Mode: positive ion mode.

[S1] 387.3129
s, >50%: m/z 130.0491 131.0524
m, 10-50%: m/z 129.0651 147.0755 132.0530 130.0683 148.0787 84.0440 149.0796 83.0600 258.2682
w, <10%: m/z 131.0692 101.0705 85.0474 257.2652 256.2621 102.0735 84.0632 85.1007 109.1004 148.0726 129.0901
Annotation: Tentatively Gln-C16:0, CCCCCCCCCCCCCCCC(=O)NC(CCC(N)=O)C(=O)O or a related isomer (C21H40N2O4, [M+H]+). The selected precursor is its M+2 isotope peak. Confidence 0.52. It comes off at 3.2 min. CE 27.

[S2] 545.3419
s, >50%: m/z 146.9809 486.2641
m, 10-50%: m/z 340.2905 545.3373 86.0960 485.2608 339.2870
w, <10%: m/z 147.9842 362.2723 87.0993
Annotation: [M+Na]+ of LPC 18:1, C26H52NO7P. The selected precursor is its M+1 isotope peak. Confidence 0.91. It comes off at 3.2 min. CE 27.

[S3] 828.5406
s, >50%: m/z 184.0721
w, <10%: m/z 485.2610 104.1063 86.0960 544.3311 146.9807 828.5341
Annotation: Probably PC 36:5;O3, C44H78NO11P, as [M+H]+. Confidence 0.77. It comes off at 3.2 min. CE 27.
Fragment ions: 86.0960 C5H12N+ | 104.1063 C5H14NO+ | 184.0721 C5H15NO4P+ | 828.5341 C44H79NO11P+ (precursor)

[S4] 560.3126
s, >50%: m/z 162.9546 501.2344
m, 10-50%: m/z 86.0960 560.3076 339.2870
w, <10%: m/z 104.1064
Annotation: Probably LPC 18:1, C26H52NO7P, as [M+K]+. Confidence 0.84. It comes off at 3.2 min. CE 27.
Fragment ions: 86.0960 C5H12N+ | 162.9546 C2H5KO4P+ | 339.2870 C21H39O3+ | 501.2344 C23H43KO7P+ loss of C3H9N | 560.3076 C26H52KNO7P+ (precursor)

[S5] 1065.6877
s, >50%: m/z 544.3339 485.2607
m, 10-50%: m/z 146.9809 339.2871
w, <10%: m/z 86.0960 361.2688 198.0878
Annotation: Ion formula C52H104N2NaO14P2+; adduct and structure open. Class: Glycerophospholipids. Confidence 0.96. It comes off at 3.2 min. CE 27.
Fragment ions: 86.0960 C5H12N+ | 146.9809 C2H5NaO4P+

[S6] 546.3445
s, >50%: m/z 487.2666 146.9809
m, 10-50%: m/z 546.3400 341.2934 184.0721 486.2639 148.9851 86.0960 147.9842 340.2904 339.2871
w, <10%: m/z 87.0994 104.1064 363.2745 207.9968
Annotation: Ion formula C26H52NNaO7P+; adduct and structure open. Class: Glycerophospholipids. The selected precursor is its M+2 isotope peak. Confidence 0.92. It comes off at 3.2 min. CE 27.

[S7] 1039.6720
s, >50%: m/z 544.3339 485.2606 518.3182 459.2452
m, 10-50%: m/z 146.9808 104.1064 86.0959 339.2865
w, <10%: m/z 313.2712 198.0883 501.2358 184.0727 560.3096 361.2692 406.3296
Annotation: Tentative composition C52H101N2O14P2+. Another ion of the same compound would help confirm this. Confidence 0.78. It comes off at 3.2 min. CE 27.
Fragment ions: 86.0959 C5H12N+ | 104.1064 C5H14NO+ | 198.0883 C6H17NO4P+ | 313.2712 C19H37O3+ | 339.2865 C21H39O3+

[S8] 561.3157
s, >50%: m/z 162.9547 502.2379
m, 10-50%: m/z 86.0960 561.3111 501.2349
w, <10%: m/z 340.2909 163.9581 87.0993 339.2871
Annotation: Probably LPC 18:1, C26H52NO7P, as [M+K]+. The selected precursor is its M+1 isotope peak. Confidence 0.78. It comes off at 3.2 min. CE 27.

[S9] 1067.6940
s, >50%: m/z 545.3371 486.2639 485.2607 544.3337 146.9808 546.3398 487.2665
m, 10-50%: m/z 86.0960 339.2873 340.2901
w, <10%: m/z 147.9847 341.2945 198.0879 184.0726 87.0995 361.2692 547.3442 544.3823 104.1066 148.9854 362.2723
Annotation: Ion formula C52H104N2NaO14P2+; adduct and structure open. The selected precursor is its M+2 isotope peak. Confidence 0.90. It comes off at 3.3 min. CE 27.

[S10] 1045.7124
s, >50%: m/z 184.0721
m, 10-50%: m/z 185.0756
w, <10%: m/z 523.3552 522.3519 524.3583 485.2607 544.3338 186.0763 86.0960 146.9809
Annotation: Ion formula C52H105N2O14P2+; adduct and structure open. The selected precursor is its M+2 isotope peak. Confidence 0.94. It comes off at 3.3 min. CE 27.

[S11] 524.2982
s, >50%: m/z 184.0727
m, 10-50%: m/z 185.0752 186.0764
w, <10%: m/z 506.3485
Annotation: Tentatively the lipid PC 16:1;O (C24H46NO9P, [M+H]+). Confidence 0.68. The spectrum may be mixed. It comes off at 3.3 min. CE 27.
Fragment ions: 184.0727 C5H15NO4P+

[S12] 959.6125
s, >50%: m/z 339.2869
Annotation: Tentative composition C46H93N2O14P2+. Class: Glycerophospholipids. Confidence 0.80. It comes off at 3.3 min. CE 27.
Fragment ions: 339.2869 C21H39O3+

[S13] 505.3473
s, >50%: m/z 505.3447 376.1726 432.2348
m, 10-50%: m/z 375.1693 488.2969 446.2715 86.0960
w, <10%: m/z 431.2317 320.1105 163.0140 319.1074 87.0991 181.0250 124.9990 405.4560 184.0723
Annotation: Precursor loses C3H9N to 446.2715. Fragments with one fitting formula: 86.0960 C5H12N+. No formula scored well. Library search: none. It comes off at 3.3 min. CE 27.

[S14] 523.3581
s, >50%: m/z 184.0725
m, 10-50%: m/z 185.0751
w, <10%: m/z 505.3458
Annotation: Ion formula C26H53NO7P+; adduct and structure open. Class: Glycerophospholipids. The selected precursor is its M+1 isotope peak. Confidence 0.98. It comes off at 3.3 min. CE 27.

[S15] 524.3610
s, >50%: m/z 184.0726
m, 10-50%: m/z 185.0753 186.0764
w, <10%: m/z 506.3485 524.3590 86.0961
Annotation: Ion formula C26H53NO7P+; adduct and structure open. Class: Glycerophospholipids. The selected precursor is its M+2 isotope peak. Confidence 0.91. It comes off at 3.3 min. CE 27.

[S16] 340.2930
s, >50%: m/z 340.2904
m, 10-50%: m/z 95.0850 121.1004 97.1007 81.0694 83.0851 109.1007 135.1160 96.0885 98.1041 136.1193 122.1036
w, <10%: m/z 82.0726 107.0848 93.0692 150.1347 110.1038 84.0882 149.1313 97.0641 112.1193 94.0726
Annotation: [M+H-H2O]+ of MG 18:1, C21H40O4. The selected precursor is its M+1 isotope peak. Confidence 0.91. It comes off at 3.4 min. CE 27.

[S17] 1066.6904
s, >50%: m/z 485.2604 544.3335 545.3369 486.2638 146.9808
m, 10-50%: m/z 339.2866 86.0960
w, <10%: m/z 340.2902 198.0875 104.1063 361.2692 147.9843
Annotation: Ion formula C52H104N2NaO14P2+; adduct and structure open. The selected precursor is its M+1 isotope peak. Confidence 0.94. It comes off at 3.4 min. CE 27.

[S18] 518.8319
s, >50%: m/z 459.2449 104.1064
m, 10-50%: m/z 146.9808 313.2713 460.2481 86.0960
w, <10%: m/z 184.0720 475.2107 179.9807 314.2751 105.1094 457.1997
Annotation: Fragments with one fitting formula: 104.1064 C5H14NO+, 86.0960 C5H12N+. Commonly read as 104.1064 (choline), though other structures fit. No formula scored well. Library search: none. It comes off at 3.4 min. CE 27.

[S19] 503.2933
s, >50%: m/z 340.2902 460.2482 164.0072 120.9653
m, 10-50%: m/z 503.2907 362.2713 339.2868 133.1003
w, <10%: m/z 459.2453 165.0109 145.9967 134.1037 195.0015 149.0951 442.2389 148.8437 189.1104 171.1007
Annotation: Ion formula C23H46NNaO7P+; adduct and structure open. The selected precursor is its M+1 isotope peak. It comes off at 3.4 min. CE 27.

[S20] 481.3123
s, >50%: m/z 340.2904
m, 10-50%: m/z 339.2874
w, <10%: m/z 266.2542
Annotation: Ion formula C23H47NO7P+; adduct and structure open. The selected precursor is its M+1 isotope peak. It comes off at 3.4 min. CE 27.

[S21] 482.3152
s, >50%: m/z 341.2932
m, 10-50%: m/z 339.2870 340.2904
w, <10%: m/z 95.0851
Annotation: Ion formula C23H47NO7P+; adduct and structure open. The selected precursor is its M+2 isotope peak. It comes off at 3.4 min. CE 27.

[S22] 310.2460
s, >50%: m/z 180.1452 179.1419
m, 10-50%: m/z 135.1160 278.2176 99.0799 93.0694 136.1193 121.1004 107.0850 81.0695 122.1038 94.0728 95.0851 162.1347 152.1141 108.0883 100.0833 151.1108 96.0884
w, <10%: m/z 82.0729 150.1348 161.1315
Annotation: Ion formula C19H33O3+; adduct and structure open. The selected precursor is its M+1 isotope peak. It comes off at 3.5 min. CE 27.

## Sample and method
Species: Helicoverpa armigera
Instrument: Thermo Fusion Tribrid Orbitrap
Treatment: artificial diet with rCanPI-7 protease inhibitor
Material: whole larvae
Medium: artificial diet
Method: positive mode
Time: late response (48 h)
Sample metadata: sample source: Late
Dataset: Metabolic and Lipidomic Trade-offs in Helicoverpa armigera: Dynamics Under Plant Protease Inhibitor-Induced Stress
